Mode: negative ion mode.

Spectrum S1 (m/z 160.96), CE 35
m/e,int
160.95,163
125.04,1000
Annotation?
Ion formula C6H3Cl2O-; adduct and structure open. May be an in-source fragment. tR 49.0 min.

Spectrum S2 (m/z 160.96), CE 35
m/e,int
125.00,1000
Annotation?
Ion formula C6H3Cl2O-; adduct and structure open. May be an in-source fragment. tR 49.0 min.

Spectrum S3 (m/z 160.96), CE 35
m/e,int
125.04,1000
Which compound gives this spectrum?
Ion formula C6H3Cl2O-; adduct and structure open. May be an in-source fragment. tR 49.0 min.

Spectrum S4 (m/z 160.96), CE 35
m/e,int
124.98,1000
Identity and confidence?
Best ion formula, uncertain: C6H3Cl2O-. May be an in-source fragment. (p = 0.64). tR 49.1 min.

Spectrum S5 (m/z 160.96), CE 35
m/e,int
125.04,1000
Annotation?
Best ion formula, uncertain: C6H3Cl2O-. May be an in-source fragment. tR 49.1 min.

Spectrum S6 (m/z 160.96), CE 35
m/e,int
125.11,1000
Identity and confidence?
Best ion formula, uncertain: C6H3Cl2O-. May be an in-source fragment. tR 49.2 min.

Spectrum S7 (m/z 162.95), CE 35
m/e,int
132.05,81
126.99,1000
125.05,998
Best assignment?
Likely inorganic or metal-containing ion. A better scan would help confirm this. (p = 0.78). tR 49.2 min.

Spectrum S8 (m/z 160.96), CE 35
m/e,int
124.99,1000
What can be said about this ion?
Ion formula C6H3Cl2O-; adduct and structure open. May be an in-source fragment. tR 49.2 min.

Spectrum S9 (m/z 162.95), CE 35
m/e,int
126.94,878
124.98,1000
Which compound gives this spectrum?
Likely inorganic or metal-containing ion. (p = 0.80). tR 49.3 min.

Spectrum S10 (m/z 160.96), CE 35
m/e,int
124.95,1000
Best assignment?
Best ion formula, uncertain: C6H3Cl2O-. May be an in-source fragment. tR 49.4 min.

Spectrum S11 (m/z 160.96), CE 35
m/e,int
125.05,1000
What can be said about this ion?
Best ion formula, uncertain: C6H3Cl2O-. May be an in-source fragment. tR 49.4 min.

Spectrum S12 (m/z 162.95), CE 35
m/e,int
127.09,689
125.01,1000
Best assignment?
Likely inorganic or metal-containing ion. A better scan would help confirm this. (p = 0.78). tR 49.4 min.

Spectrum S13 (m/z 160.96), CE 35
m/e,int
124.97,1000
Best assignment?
Best ion formula, uncertain: C6H3Cl2O-. May be an in-source fragment. tR 49.4 min.

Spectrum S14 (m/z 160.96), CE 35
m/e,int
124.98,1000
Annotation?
Best ion formula, uncertain: C6H3Cl2O-. May be an in-source fragment. tR 49.4 min.

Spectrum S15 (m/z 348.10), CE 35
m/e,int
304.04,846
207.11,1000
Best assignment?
Tentatively Ampicillin, CC1(C)SC2C(NC(=O)C(N)c3ccccc3)C(=O)N2C1C(=O)O or a related isomer (C16H19N3O4S, [M-H]-). A better scan would help confirm this. (p = 0.56). tR 49.4 min.
Possible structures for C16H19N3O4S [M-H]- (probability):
- Ampicillin, CC1(C)SC2C(NC(=O)C(N)c3ccccc3)C(=O)N2C1C(=O)O (0.56)
- CC1(C)SC2CN(NC(=O)Cc3ccccc3)C(=O)N2C1C(=O)O (0.06)
- Penicillin T, CC1(C)SC2C(NC(=O)Cc3ccc(N)cc3)C(=O)N2C1C(=O)O (0.06)
- cephradine, CC1=C(C(=O)O)N2C(=O)C(NC(=O)C(N)C3=CCC=CC3)C2SC1 (0.04)
- something else (0.28)

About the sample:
Listed for the study as a whole: Jatropha curcas, blank sample
Instrument: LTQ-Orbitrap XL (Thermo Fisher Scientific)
This injection: tissue: fruit; dev stage: stage 1 (female flower-buds); isolate: KDRI2022_SE15_JC0001; organism: Jatropha curcas
Study: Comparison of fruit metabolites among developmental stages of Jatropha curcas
